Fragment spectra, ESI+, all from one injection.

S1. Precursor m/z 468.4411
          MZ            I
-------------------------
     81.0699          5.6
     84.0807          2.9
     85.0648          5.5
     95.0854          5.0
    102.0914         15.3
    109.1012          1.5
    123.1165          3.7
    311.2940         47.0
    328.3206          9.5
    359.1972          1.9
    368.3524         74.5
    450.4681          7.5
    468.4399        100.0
Tentatively CCCCCCCCCCCCCCCCCC(=O)OCCN1C(C)(C)CC(O)CC1(C)C or a related isomer (C29H57NO3, [M+H]+). Class: Fatty Acyls. Elutes at 6.4 min.
Candidates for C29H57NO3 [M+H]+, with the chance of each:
70% CCCCCCCCCCCCCCCCCC(=O)OCCN1C(C)(C)CC(O)CC1(C)C
30% other

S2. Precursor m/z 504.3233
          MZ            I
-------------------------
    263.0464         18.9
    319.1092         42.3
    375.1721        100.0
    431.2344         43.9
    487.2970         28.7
Mass differences fit NH3 to 487.2970. Tentatively CC(C)(C)c1cc2c(c(C(C)(C)C)c1)OP(=O)(O)Oc1c(cc(C(C)(C)C)cc1C(C)(C)C)C2 (C29H43O4P, [M+NH4]+). Elutes at 6.4 min.
Candidates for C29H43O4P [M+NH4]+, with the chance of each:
63% CC(C)(C)c1cc2c(c(C(C)(C)C)c1)OP(=O)(O)Oc1c(cc(C(C)(C)C)cc1C(C)(C)C)C2
37% other

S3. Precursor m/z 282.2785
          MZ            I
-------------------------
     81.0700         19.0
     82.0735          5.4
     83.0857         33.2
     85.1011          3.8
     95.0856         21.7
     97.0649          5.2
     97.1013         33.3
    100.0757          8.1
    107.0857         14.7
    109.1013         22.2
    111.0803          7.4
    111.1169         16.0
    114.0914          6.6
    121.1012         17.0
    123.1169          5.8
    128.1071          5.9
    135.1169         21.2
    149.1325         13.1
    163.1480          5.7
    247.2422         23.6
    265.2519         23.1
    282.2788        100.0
Mass differences fit NH3 to 265.2519, H2O + NH3 to 247.2422. A weak lead: FA 18:1 amide, C18H35NO, [M+H]+. Elutes at 6.4 min.

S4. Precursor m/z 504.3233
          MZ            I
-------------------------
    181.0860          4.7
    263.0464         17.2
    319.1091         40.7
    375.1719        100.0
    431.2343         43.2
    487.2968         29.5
Mass differences fit NH3 to 487.2968. Tentatively CC(C)(C)c1cc2c(c(C(C)(C)C)c1)OP(=O)(O)Oc1c(cc(C(C)(C)C)cc1C(C)(C)C)C2 (C29H43O4P, [M+NH4]+). Elutes at 6.5 min.
Candidates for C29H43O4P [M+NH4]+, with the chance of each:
63% CC(C)(C)c1cc2c(c(C(C)(C)C)c1)OP(=O)(O)Oc1c(cc(C(C)(C)C)cc1C(C)(C)C)C2
37% other

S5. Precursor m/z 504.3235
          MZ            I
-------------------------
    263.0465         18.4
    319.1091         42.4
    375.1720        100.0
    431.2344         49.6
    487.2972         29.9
Mass differences fit NH3 to 487.2972. Tentatively CC(C)(C)c1cc2c(c(C(C)(C)C)c1)OP(=O)(O)Oc1c(cc(C(C)(C)C)cc1C(C)(C)C)C2 (C29H43O4P, [M+NH4]+). Elutes at 6.6 min.
Candidates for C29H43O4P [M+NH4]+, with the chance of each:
63% CC(C)(C)c1cc2c(c(C(C)(C)C)c1)OP(=O)(O)Oc1c(cc(C(C)(C)C)cc1C(C)(C)C)C2
37% other

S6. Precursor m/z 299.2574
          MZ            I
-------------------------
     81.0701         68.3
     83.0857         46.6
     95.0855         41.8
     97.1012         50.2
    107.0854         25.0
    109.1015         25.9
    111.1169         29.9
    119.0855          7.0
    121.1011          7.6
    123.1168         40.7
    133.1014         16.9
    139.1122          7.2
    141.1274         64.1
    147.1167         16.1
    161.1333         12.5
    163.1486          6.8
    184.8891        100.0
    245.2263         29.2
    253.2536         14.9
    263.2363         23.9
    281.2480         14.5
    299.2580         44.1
Mass differences fit H2O to 281.2480, 2 H2O to 263.2363, 3 H2O to 245.2263. Ion C18H35O3+, likely [M+H]+ of C18H34O3; structure open. Elutes at 6.6 min.
Candidates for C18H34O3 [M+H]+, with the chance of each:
30% FA 18:1+1O, CCCCCCCCC1OC1CCCCCCCC(=O)O
5% 10-Oxooctadecanoic acid, CCCCCCCCC(=O)CCCCCCCCC(=O)O
4% 12-Oxooctadecanoic acid, CCCCCCC(=O)CCCCCCCCCCC(=O)O
61% other

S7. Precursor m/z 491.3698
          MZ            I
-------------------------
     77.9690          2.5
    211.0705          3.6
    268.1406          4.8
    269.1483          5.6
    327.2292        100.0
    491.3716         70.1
Best ion formula, uncertain: C28H52NaO5+. A better scan would help confirm this. Some main peaks are unassigned, so the spectrum may be mixed. Elutes at 6.7 min.

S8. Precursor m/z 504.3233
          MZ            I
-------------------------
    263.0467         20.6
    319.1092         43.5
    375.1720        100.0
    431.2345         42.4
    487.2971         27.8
Mass differences fit NH3 to 487.2971. Tentatively CC(C)(C)c1cc2c(c(C(C)(C)C)c1)OP(=O)(O)Oc1c(cc(C(C)(C)C)cc1C(C)(C)C)C2 (C29H43O4P, [M+NH4]+). Elutes at 6.7 min.
Candidates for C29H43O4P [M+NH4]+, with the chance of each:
63% CC(C)(C)c1cc2c(c(C(C)(C)C)c1)OP(=O)(O)Oc1c(cc(C(C)(C)C)cc1C(C)(C)C)C2
37% other

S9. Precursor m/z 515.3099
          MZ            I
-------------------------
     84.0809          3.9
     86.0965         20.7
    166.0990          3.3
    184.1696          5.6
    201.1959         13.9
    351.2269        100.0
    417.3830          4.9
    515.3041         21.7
By mass alone: 86.0965 C5H12N+. Ranked ion formulas (unconfirmed): C29H43N2O6+, score 0.28. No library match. Elutes at 6.8 min.

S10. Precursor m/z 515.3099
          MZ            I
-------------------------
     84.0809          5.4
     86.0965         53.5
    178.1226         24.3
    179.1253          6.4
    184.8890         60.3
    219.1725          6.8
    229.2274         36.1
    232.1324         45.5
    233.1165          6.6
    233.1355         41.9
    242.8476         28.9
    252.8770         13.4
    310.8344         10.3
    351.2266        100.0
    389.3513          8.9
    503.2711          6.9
By mass alone: 86.0965 C5H12N+, 84.0809 C5H10N+. No confident formula. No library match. Elutes at 6.9 min.

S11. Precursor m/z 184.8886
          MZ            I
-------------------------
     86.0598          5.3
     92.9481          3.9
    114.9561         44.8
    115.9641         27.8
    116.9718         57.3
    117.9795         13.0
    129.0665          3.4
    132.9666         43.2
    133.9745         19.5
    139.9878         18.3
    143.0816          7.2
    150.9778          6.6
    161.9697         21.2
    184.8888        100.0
Likely inorganic or metal-containing ion. Elutes at 7.0 min.

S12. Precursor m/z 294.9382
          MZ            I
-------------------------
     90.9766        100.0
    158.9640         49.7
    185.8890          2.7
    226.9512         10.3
Likely inorganic or metal-containing ion. Elutes at 7.0 min.

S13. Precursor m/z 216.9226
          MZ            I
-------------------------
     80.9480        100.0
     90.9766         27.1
Probably not a sample metabolite as such: salt cluster ion, C2H2O4ClNa4+. Elutes at 7.0 min.

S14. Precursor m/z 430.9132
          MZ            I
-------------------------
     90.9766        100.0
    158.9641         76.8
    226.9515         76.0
Probably not a sample metabolite as such: salt cluster ion, C6H6O12Na7+. Elutes at 7.0 min.

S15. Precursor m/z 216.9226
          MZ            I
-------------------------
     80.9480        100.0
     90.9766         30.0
Probably not a sample metabolite as such: salt cluster ion, C2H2O4ClNa4+. Elutes at 7.1 min.

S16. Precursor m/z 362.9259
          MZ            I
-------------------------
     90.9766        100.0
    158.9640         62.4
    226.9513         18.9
Likely inorganic or metal-containing ion. Elutes at 7.2 min.

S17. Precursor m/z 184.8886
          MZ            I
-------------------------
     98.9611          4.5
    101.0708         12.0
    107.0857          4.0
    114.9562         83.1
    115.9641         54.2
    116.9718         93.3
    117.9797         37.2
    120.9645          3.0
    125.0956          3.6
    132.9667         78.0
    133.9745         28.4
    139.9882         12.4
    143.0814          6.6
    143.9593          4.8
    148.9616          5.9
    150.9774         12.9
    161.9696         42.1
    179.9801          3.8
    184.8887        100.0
Likely inorganic or metal-containing ion. Elutes at 7.2 min.

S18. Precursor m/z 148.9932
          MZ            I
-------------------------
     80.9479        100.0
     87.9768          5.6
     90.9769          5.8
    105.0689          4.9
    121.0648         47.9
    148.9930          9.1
Likely inorganic or metal-containing ion. Elutes at 7.2 min.

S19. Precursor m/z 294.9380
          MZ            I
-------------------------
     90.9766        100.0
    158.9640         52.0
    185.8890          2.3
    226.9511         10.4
Likely inorganic or metal-containing ion. Elutes at 7.3 min.

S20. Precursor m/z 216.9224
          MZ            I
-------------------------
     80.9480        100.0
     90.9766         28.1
Probably not a sample metabolite as such: salt cluster ion, C2H2O4ClNa4+. Elutes at 7.3 min.

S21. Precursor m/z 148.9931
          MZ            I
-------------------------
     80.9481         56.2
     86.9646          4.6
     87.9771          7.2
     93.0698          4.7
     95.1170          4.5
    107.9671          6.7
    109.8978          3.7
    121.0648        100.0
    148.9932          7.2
Likely inorganic or metal-containing ion. Elutes at 7.4 min.

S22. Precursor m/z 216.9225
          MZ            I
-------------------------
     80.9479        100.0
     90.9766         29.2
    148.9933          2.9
Probably not a sample metabolite as such: salt cluster ion, C2H2O4ClNa4+. Elutes at 7.4 min.

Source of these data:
Source: Homo sapiens
MS platform: Q Exactive
Method: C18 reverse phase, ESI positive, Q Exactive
Clinical group: no disease reported
Material: tooth powder
Extract: methanol-water (1:1)
Title: phase2 1000 teeth
